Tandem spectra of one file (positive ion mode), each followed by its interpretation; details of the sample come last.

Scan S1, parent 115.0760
96.8876 = 15.1
97.0647 = 32.2 <C6H9O+>
99.0420 = 17.1
115.0750 = 100.0 <C6H11O2+ (precursor)>
What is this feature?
Likely formula C6H10O2 ([M+H]+, ion C6H11O2+). Retention time: 1.0 min.
Chance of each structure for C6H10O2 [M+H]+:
- Gamma-Caprolactone, CCC1CCC(=O)O1: 0.26
- none of these: 0.74

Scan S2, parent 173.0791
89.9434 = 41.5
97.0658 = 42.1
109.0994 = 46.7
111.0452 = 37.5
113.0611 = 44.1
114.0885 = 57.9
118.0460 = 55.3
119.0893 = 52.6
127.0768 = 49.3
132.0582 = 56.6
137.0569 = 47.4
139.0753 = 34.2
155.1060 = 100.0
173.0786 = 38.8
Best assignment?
Mass differences fit 2 H2O to 137.0569. Retention time: 1.3 min.

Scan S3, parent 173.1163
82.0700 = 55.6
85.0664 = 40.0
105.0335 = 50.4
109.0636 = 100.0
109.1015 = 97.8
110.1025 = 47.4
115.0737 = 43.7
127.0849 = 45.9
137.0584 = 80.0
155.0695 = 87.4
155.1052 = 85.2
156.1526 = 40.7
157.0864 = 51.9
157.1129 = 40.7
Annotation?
Ion formula probably C9H17O3+. This scan alone may not settle the call. Much of the strong signal is not assigned to this ion. Retention time: 1.7 min.

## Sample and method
Species: Homo sapiens
Acquired on: maXis
Preparation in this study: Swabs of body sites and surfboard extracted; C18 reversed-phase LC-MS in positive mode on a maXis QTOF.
Run details: material: skin swab: Naval; method: C18 reversed phase, positive mode, maXis
Title: Surferbiome Ireland
Repository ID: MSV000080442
